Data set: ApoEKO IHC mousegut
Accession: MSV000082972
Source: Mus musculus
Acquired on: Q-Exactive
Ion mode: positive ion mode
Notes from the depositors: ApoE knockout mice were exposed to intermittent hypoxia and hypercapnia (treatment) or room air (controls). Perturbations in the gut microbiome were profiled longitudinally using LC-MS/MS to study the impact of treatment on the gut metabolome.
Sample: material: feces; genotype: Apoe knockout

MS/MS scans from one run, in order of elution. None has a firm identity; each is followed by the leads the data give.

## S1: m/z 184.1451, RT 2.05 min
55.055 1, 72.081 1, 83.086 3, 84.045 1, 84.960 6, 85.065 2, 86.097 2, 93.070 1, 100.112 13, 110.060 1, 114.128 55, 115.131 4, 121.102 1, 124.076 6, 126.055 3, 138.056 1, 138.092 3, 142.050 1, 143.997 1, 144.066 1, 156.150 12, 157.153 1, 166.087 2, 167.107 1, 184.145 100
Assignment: C9H18N3O+; most likely C9H17N3O as [M+H]+. No structure assigned. Class: Carboxylic acids and derivatives. Estimated probability 0.85.
Chance of each structure for C9H17N3O [M+H]+: CCCCCC1C(=O)N=C(N)N1C (in silico) (16%); something else (84%)
Annotated peaks: 83.086 C6H11+; 100.112 C6H14N+ (C3H4N2O lost); 114.128 C7H16N+ (C2H2N2O lost); 124.076 C7H10NO+ (C2H8N2 lost); 138.092 C8H12NO+ (CH6N2 lost); 156.150 C8H18N3+ (CO lost); 184.145 C9H18N3O+ (precursor)

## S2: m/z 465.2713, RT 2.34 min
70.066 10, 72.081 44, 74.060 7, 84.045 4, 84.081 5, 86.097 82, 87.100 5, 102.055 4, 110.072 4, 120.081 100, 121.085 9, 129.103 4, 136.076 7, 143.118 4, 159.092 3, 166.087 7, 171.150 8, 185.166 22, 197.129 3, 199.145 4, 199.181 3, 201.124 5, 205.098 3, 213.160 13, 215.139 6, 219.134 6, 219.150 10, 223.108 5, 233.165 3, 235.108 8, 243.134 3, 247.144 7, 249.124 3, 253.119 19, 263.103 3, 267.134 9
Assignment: C21H38N4NaO6+; most likely C21H38N4O6 as [M+Na]+. No structure assigned. This ion alone may not settle the call. Estimated probability 0.80.
Annotated peaks: 70.066 C4H8N+; 72.081 C4H10N+; 74.060 C3H8NO+; 84.081 C5H10N+; 86.097 C5H12N+; 120.081 C8H10N+; 129.103 C6H13N2O+; 136.076 C8H10NO+; 143.118 C7H15N2O+; 166.087 C9H12NO2+; 171.150 C9H19N2O+; 185.166 C10H21N2O+; 199.145 C10H19N2O2+; 201.124 C9H17N2O3+; 213.160 C11H21N2O2+; 215.139 C10H19N2O3+; 219.134 C9H19N2O4+; 219.150 C13H19N2O+; 223.108 C11H15N2O3+; 235.108 C12H15N2O3+; 247.144 C14H19N2O2+; 253.119 C12H17N2O4+; 267.134 C13H19N2O4+

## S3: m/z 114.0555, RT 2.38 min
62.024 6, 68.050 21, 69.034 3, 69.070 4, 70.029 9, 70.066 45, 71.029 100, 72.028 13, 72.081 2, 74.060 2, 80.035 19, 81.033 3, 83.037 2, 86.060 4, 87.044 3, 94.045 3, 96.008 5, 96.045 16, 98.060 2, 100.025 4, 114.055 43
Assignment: Ion formula probably C5H8NO2+. This spectrum alone may not be enough to confirm it.

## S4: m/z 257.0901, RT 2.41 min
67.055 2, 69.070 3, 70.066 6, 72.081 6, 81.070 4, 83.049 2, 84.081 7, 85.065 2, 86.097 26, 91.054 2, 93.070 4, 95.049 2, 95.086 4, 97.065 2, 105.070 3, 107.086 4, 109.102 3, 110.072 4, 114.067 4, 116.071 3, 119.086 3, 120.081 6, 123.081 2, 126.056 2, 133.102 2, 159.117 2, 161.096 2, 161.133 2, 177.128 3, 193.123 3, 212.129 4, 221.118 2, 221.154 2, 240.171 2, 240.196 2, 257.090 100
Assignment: The ion is C12H14N2NaO3+. This ion alone may not settle the call. Estimated probability 0.98.
Annotated peaks: 67.055 C5H7+; 69.070 C5H9+; 70.066 C4H8N+; 72.081 C4H10N+; 81.070 C6H9+; 83.049 C5H7O+; 84.081 C5H10N+; 85.065 C5H9O+; 91.054 C7H7+; 93.070 C7H9+; 95.049 C6H7O+; 95.086 C7H11+; 97.065 C6H9O+; 105.070 C8H9+; 107.086 C8H11+; 109.102 C8H13+; 116.071 C5H10NO2+; 119.086 C9H11+; 120.081 C8H10N+; 123.081 C8H11O+; 126.056 C6H8NO2+; 133.102 C10H13+; 161.096 C11H13O+ (CHN2NaO2 lost); 257.090 C12H14N2NaO3+ (precursor)

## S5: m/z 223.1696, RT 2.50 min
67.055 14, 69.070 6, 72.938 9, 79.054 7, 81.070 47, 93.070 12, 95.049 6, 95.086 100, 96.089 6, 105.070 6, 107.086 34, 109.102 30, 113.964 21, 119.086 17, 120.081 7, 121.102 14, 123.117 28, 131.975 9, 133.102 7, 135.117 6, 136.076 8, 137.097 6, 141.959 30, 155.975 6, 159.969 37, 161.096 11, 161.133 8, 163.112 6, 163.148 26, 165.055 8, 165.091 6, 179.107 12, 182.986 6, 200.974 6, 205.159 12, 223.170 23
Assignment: C14H23O2+; most likely C14H22O2 as [M+H]+. No structure assigned. Estimated probability 0.78.
Annotated peaks: 67.055 C5H7+; 69.070 C5H9+; 79.054 C6H7+; 81.070 C6H9+; 93.070 C7H9+; 95.049 C6H7O+; 95.086 C7H11+; 105.070 C8H9+; 107.086 C8H11+; 109.102 C8H13+; 119.086 C9H11+; 121.102 C9H13+; 123.117 C9H15+; 133.102 C10H13+ (C4H10O2 lost); 135.117 C10H15+ (C4H8O2 lost); 137.097 C9H13O+ (C5H10O lost); 161.096 C11H13O+ (C3H10O lost); 161.133 C12H17+ (C2H6O2 lost); 163.112 C11H15O+ (C3H8O lost); 163.148 C12H19+ (C2H4O2 lost); 165.091 C10H13O2+ (C4H10 lost); 179.107 C11H15O2+ (C3H8 lost); 205.159 C14H21O+ (H2O lost); 223.170 C14H23O2+ (precursor)

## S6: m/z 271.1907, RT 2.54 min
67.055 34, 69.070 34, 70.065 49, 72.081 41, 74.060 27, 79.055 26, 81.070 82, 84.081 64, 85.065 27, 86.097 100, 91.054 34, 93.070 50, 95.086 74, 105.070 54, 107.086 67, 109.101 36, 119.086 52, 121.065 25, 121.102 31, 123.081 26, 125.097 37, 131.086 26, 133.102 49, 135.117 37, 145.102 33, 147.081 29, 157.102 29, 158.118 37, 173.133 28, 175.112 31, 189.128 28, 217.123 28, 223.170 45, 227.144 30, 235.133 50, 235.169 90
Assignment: Precursor loses 2 H2O to 235.169. Fragments with one fitting formula: 135.117 C10H15+, 125.097 C8H13O+, 123.081 C8H11O+, 121.102 C9H13+, 109.101 C8H13+, 107.086 C8H11+, 95.086 C7H11+, 93.070 C7H9+, 86.097 C5H12N+, 84.081 C5H10N+, 81.070 C6H9+, 79.055 C6H7+, 72.081 C4H10N+, 70.065 C4H8N+, 69.070 C5H9+, 67.055 C5H7+.

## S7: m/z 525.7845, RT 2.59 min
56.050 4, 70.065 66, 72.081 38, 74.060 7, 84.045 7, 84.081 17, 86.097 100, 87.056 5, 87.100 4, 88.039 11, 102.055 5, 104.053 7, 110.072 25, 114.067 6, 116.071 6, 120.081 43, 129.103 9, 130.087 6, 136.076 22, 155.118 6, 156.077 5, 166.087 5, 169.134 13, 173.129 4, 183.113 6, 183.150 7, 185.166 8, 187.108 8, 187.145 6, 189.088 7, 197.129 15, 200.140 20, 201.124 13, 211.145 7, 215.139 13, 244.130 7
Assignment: Fragments with one fitting formula: 136.076 C8H10NO+, 130.087 C6H12NO2+, 129.103 C6H13N2O+, 120.081 C8H10N+, 116.071 C5H10NO2+, 110.072 C5H8N3+, 88.039 C3H6NO2+, 87.056 C3H7N2O+, 86.097 C5H12N+, 84.081 C5H10N+, 84.045 C4H6NO+, 74.060 C3H8NO+, 72.081 C4H10N+, 70.065 C4H8N+.

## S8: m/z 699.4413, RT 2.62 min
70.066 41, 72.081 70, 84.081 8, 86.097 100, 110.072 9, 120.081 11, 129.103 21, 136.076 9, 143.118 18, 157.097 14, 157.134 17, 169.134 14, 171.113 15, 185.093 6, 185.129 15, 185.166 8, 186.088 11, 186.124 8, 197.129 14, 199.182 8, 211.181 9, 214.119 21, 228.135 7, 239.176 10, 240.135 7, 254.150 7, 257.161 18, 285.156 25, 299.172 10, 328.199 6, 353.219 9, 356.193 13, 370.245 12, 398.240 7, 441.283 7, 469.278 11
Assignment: Fragments with one fitting formula: 143.118 C7H15N2O+, 136.076 C8H10NO+, 129.103 C6H13N2O+, 120.081 C8H10N+, 110.072 C5H8N3+, 86.097 C5H12N+, 84.081 C5H10N+, 72.081 C4H10N+, 70.066 C4H8N+.
